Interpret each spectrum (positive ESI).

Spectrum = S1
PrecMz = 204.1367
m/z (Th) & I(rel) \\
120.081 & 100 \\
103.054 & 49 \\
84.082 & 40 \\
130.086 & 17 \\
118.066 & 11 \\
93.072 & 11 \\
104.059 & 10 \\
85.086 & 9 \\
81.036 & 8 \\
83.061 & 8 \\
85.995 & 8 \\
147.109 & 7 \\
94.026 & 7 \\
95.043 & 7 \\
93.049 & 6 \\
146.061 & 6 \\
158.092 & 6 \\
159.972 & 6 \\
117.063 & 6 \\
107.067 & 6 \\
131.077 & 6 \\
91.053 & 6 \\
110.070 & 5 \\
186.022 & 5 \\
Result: Low-mass fragments fit 120.081 C8H10N+, 103.054 C8H7+, 83.061 C4H7N2+. Often a marker: 120.081 (phenylalanine immonium); isomers are possible. No confident formula. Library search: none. RT 2.8 min.

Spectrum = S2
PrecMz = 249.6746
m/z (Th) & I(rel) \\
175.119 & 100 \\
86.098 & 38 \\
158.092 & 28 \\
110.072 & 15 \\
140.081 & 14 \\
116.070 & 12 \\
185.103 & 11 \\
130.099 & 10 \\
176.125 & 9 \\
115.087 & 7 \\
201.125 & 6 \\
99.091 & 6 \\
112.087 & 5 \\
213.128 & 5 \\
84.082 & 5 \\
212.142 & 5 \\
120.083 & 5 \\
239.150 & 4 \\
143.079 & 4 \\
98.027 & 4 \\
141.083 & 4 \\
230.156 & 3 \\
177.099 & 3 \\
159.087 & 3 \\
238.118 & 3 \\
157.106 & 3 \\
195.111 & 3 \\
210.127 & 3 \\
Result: No confident formula. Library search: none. RT 2.8 min.

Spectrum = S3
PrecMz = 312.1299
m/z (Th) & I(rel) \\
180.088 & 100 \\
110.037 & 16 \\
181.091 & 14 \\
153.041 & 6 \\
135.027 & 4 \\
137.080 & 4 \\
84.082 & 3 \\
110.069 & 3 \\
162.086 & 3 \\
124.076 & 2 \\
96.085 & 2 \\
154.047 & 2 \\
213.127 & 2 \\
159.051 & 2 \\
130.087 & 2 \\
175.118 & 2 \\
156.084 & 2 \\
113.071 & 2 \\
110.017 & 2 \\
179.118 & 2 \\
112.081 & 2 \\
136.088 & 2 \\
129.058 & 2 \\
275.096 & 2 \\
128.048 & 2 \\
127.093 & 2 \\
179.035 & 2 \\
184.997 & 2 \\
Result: Likely N2,N2-Dimethylguanosine, CN(C)c1nc2c(ncn2C2OC(CO)C(O)C2O)c(=O)[nH]1 (C12H17N5O5, [M+H]+). Likely class: Purine nucleosides. Estimated probability 0.83. RT 2.3 min.
Peaks:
m/z 180.088 C7H10N5O+ (C5H8O4 lost)
m/z 153.041 C5H5N4O2+ (C7H13NO3 lost)
m/z 110.037 C6H6O2+•
Candidates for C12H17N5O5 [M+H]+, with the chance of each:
0.83 N2,N2-Dimethylguanosine, CN(C)c1nc2c(ncn2C2OC(CO)C(O)C2O)c(=O)[nH]1
0.17 other

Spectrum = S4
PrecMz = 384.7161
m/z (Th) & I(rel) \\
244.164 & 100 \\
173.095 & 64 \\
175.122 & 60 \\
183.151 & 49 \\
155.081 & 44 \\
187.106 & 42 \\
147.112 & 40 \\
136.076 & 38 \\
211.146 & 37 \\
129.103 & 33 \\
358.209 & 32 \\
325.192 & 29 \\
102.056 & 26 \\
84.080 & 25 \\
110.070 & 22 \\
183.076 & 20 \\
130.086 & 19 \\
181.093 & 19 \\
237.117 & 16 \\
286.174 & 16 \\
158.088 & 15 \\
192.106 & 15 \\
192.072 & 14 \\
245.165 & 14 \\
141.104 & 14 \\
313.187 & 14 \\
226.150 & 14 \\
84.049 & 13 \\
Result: Low-mass fragments fit 147.112 C6H15N2O2+, 102.056 C4H8NO2+, 84.080 C5H10N+. Often a marker: 84.080 (lysine or pipecolate immonium); isomers are possible. No confident formula. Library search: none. RT 2.7 min.

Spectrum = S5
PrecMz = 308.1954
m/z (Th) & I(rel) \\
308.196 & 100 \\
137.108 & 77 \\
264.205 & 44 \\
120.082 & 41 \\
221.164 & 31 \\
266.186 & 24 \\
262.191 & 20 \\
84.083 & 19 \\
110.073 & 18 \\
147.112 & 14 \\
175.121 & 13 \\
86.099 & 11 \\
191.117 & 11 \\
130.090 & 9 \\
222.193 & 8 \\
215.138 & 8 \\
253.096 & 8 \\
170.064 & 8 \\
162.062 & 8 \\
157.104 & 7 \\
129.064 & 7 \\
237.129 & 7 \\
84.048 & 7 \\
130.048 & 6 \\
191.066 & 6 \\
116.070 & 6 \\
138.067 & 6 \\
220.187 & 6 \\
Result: Likely formula C16H25N3O3 ([M+H]+, ion C16H26N3O3+). This scan alone may not settle the call. Estimated probability 0.82. RT 2.6 min.
Peaks:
m/z 308.196 precursor
m/z 266.186 C14H24N3O2+ (C2H2O lost)
m/z 264.205 C15H26N3O+ (CO2 lost)
m/z 262.191 C15H24N3O+ (CH2O2 lost)
m/z 221.164 C13H21N2O+ (C3H5NO2 lost)
m/z 215.138 C10H19N2O3+ (C6H7N lost)
m/z 191.117 C11H15N2O+ (C5H11NO2 lost)
m/z 175.121 C11H15N2+ (C5H11NO3 lost)
m/z 147.112 C6H15N2O2+ (C10H11NO lost)
m/z 120.082 C8H10N+ (C8H16N2O3 lost)
m/z 116.070 C5H10NO2+ (C11H16N2O lost)

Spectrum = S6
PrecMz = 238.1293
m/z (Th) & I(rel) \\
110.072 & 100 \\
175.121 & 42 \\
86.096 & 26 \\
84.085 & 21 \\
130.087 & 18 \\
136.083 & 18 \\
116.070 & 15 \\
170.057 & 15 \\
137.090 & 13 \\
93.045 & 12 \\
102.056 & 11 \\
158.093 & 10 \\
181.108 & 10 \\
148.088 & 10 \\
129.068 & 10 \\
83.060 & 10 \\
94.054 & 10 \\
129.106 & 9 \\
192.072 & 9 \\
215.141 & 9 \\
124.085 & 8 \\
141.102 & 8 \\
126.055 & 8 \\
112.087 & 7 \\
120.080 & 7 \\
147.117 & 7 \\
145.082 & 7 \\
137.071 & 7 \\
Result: Low-mass fragments fit 130.087 C6H12NO2+, 116.070 C5H10NO2+, 102.056 C4H8NO2+, 86.096 C5H12N+, 83.060 C4H7N2+. Often a marker: 86.096 (leucine or isoleucine immonium); isomers are possible. No confident formula. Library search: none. RT 2.5 min.

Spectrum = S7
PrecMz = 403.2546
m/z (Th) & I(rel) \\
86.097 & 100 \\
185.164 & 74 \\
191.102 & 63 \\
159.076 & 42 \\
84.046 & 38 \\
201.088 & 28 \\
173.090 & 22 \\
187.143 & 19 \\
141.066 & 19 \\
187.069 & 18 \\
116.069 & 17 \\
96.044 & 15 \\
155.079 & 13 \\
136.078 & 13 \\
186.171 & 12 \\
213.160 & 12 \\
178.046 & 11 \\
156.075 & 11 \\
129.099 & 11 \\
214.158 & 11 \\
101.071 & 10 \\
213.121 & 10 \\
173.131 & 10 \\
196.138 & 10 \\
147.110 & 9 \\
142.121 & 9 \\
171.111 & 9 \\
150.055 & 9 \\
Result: Likely formula C18H34N4O6 ([M+H]+, ion C18H35N4O6+). Likely class: Polypeptides. Estimated probability 0.85. RT 2.7 min.
Peaks:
m/z 214.158 C15H20N+ (C3H15N3O6 lost)
m/z 213.160 C11H21N2O2+ (C7H14N2O4 lost)
m/z 213.121 C10H17N2O3+ (C8H18N2O3 lost)
m/z 201.088 C8H13N2O4+
m/z 191.102 C7H15N2O4+
m/z 187.143 C9H19N2O2+
m/z 185.164 C10H21N2O+
m/z 178.046 C4H8N3O5+
m/z 159.076 C6H11N2O3+
m/z 150.055 C8H8NO2+
m/z 141.066 C6H9N2O2+
m/z 101.071 C4H9N2O+
m/z 96.044 C5H6NO+
m/z 86.097 C5H12N+
Candidates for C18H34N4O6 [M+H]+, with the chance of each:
0.11 CC(C)CC(N)C(=O)NC(C(=O)NC(C(=O)NC(C)C(=O)O)C(C)O)C(C)C (in silico)
0.89 other

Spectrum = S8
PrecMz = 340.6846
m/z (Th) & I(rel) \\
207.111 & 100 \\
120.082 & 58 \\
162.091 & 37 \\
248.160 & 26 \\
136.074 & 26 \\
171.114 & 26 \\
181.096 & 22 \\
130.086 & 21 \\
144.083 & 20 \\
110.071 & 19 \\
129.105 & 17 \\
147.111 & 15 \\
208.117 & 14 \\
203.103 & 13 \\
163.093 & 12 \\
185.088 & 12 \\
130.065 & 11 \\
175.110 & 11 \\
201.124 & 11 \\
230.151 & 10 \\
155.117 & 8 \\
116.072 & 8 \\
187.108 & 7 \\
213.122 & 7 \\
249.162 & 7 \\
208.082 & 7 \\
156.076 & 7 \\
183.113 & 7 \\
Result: Low-mass fragments fit 130.065 C9H8N+, 120.082 C8H10N+. Often a marker: 120.082 (phenylalanine immonium); isomers are possible. No confident formula. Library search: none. RT 2.8 min.

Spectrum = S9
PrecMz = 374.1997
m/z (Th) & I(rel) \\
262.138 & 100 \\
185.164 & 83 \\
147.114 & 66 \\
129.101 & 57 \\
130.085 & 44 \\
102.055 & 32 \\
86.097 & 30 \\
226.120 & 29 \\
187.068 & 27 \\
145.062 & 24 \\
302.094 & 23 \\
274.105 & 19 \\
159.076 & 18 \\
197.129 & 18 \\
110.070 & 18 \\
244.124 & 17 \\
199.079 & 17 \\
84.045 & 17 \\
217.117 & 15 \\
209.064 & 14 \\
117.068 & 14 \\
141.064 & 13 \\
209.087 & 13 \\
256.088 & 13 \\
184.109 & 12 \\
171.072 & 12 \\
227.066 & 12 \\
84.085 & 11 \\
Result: Low-mass fragments fit 102.055 C4H8NO2+, 86.097 C5H12N+, 84.045 C4H6NO+. Often a marker: 86.097 (leucine or isoleucine immonium), 84.045 (glutamate or glutamine fragment); isomers are possible. No confident formula. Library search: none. RT 2.4 min.

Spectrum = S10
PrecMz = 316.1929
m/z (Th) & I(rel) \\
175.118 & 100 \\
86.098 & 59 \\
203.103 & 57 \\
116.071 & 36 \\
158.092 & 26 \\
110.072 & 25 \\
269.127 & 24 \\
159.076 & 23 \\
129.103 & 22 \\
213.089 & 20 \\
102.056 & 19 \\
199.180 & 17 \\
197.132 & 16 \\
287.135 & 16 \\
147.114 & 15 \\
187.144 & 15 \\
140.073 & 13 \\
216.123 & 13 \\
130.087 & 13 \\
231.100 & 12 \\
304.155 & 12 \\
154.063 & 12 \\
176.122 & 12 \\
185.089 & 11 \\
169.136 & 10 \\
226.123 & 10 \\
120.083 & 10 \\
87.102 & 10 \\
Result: Low-mass fragments fit 130.087 C6H12NO2+, 116.071 C5H10NO2+, 102.056 C4H8NO2+. No confident formula. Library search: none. RT 2.8 min.

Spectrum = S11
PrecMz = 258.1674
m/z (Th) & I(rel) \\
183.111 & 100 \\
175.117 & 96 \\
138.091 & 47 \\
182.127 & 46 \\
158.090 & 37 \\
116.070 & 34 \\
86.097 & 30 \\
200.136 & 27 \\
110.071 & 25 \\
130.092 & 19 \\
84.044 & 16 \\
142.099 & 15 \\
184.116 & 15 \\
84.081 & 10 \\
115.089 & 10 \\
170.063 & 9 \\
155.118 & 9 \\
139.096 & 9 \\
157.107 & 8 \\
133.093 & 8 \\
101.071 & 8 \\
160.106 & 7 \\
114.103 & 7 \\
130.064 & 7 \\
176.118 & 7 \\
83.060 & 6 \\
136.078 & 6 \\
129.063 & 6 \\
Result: Low-mass fragments fit 86.097 C5H12N+, 83.060 C4H7N2+. Often a marker: 86.097 (leucine or isoleucine immonium); isomers are possible. No confident formula. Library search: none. RT 2.6 min.

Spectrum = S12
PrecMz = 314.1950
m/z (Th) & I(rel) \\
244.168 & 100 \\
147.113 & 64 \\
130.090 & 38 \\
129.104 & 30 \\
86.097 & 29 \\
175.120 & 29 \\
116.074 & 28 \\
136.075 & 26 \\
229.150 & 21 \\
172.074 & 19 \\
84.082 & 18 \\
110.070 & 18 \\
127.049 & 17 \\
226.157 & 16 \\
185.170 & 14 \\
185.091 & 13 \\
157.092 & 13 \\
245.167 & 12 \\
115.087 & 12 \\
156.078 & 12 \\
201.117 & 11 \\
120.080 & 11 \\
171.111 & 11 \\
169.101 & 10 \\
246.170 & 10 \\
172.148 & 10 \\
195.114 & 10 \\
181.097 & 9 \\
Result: Ion formula probably C16H28NO5+. The call may need more than this one scan. Much of the strong signal is not assigned to this ion. RT 2.6 min.

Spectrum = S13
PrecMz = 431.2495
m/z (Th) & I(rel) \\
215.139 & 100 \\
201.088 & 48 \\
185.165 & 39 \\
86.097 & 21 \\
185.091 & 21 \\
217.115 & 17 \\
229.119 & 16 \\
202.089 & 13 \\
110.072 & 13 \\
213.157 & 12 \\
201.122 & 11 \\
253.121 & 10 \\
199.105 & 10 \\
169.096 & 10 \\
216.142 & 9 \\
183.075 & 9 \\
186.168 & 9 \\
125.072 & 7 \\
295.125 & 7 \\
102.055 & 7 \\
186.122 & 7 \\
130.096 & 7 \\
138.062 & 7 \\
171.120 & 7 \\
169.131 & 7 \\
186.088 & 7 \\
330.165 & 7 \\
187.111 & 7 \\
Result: Low-mass fragments fit 102.055 C4H8NO2+, 86.097 C5H12N+. Often a marker: 86.097 (leucine or isoleucine immonium); isomers are possible. No confident formula. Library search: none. RT 2.7 min.

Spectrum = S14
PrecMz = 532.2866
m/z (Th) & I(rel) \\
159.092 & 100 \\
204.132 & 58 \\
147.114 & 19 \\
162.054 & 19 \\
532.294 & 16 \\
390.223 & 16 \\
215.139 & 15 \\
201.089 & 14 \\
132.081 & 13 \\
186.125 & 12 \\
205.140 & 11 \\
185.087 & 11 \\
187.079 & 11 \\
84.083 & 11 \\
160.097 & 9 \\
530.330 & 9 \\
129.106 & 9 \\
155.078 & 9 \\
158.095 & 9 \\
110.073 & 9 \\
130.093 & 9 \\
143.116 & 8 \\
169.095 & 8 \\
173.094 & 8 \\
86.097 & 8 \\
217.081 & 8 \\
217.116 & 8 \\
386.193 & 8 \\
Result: Ion formula probably C25H38N7O6+. Estimated probability 0.55. RT 2.8 min.
Peaks:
m/z 390.223 C18H28N7O3+ (C7H10O3 lost)
m/z 215.139 C10H19N2O3+
m/z 205.140 C6H17N6O2+
m/z 162.054 C9H8NO2+
m/z 159.092 C10H11N2+
m/z 132.081 C9H10N+
m/z 86.097 C5H12N+
Candidates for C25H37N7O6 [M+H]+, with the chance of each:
0.16 CC(N)C(=O)NC(C)C(=O)NC(Cc1c[nH]c2ccccc12)C(=O)NCC(=O)NC(CCCCN)C(=O)O
0.84 other

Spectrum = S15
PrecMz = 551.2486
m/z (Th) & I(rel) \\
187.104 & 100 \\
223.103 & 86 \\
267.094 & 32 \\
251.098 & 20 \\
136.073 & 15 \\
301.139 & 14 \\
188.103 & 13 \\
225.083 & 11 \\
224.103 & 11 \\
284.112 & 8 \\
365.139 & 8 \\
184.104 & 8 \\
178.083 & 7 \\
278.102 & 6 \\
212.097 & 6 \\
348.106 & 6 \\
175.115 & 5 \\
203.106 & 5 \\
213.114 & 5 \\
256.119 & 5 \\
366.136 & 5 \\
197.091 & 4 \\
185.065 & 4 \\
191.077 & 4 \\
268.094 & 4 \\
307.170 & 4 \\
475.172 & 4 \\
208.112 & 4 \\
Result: Likely formula C24H34N6O9 ([M+H]+, ion C24H35N6O9+). Likely class: Polypeptides. Estimated probability 0.92. RT 2.7 min.
Peaks:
m/z 348.106 C17H18NO7+
m/z 267.094 C7H15N4O7+
m/z 251.098 C7H15N4O6+
m/z 225.083 C5H13N4O6+
m/z 223.103 C6H15N4O5+
m/z 213.114 C12H13N4+
m/z 203.106 C13H15O2+
m/z 197.091 C9H13N2O3+
m/z 191.077 C5H11N4O4+
m/z 188.103 C7H14N3O3+
m/z 185.065 C5H13O7+
m/z 178.083 C5H12N3O4+
Candidates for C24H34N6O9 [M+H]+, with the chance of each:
0.22 CC(NC(=O)C1CCCN1C(=O)C(CC(N)=O)NC(=O)C(Cc1ccc(O)cc1)NC(=O)C(N)CO)C(=O)O (in silico)
0.78 other

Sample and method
Organism: Mus musculus
Instrument: maXis
Study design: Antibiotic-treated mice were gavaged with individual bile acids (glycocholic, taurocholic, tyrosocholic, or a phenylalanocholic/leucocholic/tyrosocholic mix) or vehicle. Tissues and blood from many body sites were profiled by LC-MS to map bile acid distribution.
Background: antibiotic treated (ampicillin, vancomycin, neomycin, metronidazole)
Health: healthy
Material: caecum
Extract: methanol-water (7:3)
Treatment: gavage of Taurocholic acid
Method: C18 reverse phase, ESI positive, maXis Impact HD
Data set: Antibiotic Mice All Tissue
